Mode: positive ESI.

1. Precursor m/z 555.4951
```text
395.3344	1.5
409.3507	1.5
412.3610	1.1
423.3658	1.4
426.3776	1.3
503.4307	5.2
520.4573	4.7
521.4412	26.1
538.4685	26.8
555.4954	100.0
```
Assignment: Neutral losses: NH3 to 538.4685, H2O + NH3 to 520.4573. Ranked ion formulas (unconfirmed): C36H63N2O2+ 0.55. If C36H63N2O2+: main product ions: 538.4685 C36H60NO2+, 520.4573 C36H58NO+, 426.3776 C29H48NO+, 423.3658 C30H47O+, 412.3610 C28H46NO+, 409.3507 C29H45O+, 395.3344 C28H43O+. It comes off at 664 s.

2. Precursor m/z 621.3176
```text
241.1767	7.6
271.2029	13.6
279.1035	6.5
335.1919	17.4 <C16H33O3P2+>
433.1862	13.7
453.1369	5.2
509.2423	44.1 <C30H39O3P2+ loss of C3H12O4>
565.2930	100.0 <C30H47O6P2+ loss of C3H4O>
```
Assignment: Ion C33H51O7P2+, likely [M+H]+ of C33H50O7P2; structure open. Class: Benzene and substituted derivatives. This scan alone may not settle the call. It comes off at 665 s.
Ranked candidates for C33H50O7P2 [M+H]+: 0.29 CC(C)(C)c1ccc(OP2OCC3(CO2)COP(=O)(Oc2ccc(C(C)(C)C)cc2C(C)(C)C)OC3)c(C(C)(C)C)c1 | 0.03 CC(C)(C)c1ccc(OP2(=O)OCC3(CO2)COP(=O)(c2ccc(C(C)(C)C)cc2C(C)(C)C)OC3)c(C(C)(C)C)c1 (in silico) | 0.68 none of these

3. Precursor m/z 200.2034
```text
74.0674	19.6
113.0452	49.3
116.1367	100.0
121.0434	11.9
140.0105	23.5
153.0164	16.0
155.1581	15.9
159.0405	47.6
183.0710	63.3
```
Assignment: Tentative composition C12H26NO+. Some main peaks are unassigned, so the spectrum may be mixed. It comes off at 670 s.

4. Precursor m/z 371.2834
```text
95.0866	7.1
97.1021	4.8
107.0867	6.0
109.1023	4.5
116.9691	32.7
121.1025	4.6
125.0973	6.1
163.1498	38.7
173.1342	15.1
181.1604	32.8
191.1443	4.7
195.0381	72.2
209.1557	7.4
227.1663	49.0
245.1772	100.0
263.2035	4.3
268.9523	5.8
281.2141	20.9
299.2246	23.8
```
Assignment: Small ions: 163.1498 C12H19+, 107.0867 C8H11+, 95.0866 C7H11+. It comes off at 678 s.

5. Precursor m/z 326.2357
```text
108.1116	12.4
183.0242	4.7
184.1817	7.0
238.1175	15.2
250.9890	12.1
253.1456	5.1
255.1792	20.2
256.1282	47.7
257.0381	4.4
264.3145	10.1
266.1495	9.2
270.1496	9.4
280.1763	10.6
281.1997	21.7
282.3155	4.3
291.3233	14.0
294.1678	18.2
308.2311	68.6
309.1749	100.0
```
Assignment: Tentative composition C18H32NO4+. Some main peaks are unassigned, so the spectrum may be mixed. It comes off at 693 s.

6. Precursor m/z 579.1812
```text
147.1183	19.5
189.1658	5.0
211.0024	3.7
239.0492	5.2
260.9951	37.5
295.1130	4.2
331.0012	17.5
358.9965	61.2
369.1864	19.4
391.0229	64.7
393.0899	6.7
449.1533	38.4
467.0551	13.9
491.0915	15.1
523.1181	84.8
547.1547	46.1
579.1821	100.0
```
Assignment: Neutral losses: CH4O to 547.1547, C4H8 to 523.1181. Small ions: 147.1183 C11H15+. It comes off at 693 s.

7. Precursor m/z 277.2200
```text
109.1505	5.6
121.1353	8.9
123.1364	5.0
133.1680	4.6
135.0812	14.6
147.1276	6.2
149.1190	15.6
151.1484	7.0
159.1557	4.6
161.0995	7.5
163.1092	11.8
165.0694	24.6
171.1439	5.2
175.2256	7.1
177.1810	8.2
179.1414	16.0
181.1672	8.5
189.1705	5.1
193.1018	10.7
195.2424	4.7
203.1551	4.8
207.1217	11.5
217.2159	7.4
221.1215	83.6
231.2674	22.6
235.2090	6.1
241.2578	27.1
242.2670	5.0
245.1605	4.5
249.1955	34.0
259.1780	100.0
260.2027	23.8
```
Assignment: Tentative composition C18H29O2+. This scan alone may not settle the call. Some main peaks are unassigned, so the spectrum may be mixed. It comes off at 695 s.

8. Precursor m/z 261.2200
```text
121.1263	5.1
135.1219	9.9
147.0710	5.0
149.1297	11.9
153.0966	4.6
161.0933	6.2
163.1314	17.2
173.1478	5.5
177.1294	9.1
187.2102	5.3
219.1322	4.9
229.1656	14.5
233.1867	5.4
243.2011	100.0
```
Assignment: Small ions: 161.0933 C6H13N2O3+, 149.1297 C6H17N2O2+. It comes off at 696 s.

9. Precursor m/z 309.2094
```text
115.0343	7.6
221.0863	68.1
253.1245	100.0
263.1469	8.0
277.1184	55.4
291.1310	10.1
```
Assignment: Ion formula C18H29O4+; adduct and structure open. This scan alone may not settle the call. Some main peaks are unassigned, so the spectrum may be mixed. It comes off at 704 s.

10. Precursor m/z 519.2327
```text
165.0330	12.4 <C5H10O4P+>
339.0432	7.0 <C11H17O8P2+ loss of C13H24>
395.1061	88.1 <C15H25O8P2+ loss of C9H16>
451.1694	100.0 <C19H33O8P2+ loss of C5H8>
519.2324	5.0 <precursor>
```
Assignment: Tentative composition C24H41O8P2+. It comes off at 704 s.
Ranked candidates for C24H40O8P2 [M+H]+: 0.15 CC1(C)COP(=O)(Oc2cc(C(C)(C)C)c(OP3(=O)OCC(C)(C)CO3)cc2C(C)(C)C)OC1 (in silico) | 0.85 none of these

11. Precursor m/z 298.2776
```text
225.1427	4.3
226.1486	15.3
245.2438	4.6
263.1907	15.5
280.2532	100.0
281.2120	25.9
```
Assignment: Tentative composition C18H36NO2+. Some main peaks are unassigned, so the spectrum may be mixed. It comes off at 705 s.

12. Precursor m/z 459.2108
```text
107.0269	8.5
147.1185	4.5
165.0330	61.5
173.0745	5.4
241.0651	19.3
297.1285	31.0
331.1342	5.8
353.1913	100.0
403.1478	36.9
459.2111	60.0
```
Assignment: Neutral losses: C4H8 to 403.1478. Ranked ion formulas (unconfirmed): C22H37O6P2+ 0.15. It comes off at 712 s.

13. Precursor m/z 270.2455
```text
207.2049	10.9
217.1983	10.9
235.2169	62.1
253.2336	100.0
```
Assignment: Ion formula C16H32NO2+; adduct and structure open. This scan alone may not settle the call. Some main peaks are unassigned, so the spectrum may be mixed. It comes off at 723 s.

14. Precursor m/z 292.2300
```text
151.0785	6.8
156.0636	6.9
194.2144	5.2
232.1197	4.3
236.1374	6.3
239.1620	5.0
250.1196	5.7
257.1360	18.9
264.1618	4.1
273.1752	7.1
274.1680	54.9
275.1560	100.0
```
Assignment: Tentative composition C18H30NO2+. Some main peaks are unassigned, so the spectrum may be mixed. It comes off at 730 s.

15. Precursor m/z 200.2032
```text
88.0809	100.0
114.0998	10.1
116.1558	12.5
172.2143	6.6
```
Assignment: Ion formula C12H26NO+; adduct and structure open. Some main peaks are unassigned, so the spectrum may be mixed. It comes off at 732 s.

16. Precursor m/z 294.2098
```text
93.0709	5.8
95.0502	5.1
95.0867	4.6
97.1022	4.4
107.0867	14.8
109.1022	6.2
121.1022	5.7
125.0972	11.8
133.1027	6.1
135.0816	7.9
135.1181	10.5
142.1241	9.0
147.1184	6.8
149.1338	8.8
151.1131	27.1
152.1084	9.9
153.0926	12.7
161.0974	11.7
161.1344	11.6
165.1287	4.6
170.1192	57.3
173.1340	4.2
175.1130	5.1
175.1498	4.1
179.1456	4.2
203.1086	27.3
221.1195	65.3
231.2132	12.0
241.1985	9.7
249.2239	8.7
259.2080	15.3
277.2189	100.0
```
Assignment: Small ions: 161.1344 C12H17+, 149.1338 C11H17+, 147.1184 C11H15+, 133.1027 C10H13+, 93.0709 C7H9+. It comes off at 735 s.

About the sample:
Organism: Mus musculus
Instrument: LTQ Orbitrap Velos
Preparation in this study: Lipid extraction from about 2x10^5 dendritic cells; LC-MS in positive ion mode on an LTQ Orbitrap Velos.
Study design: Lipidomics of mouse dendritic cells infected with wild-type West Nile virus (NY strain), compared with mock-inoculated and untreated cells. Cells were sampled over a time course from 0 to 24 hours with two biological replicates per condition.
Sample: material: dendritic cells; treatment: mock inoculum; method: lipidomics, positive mode, LTQ Orbitrap Velos; time: 4 h
Data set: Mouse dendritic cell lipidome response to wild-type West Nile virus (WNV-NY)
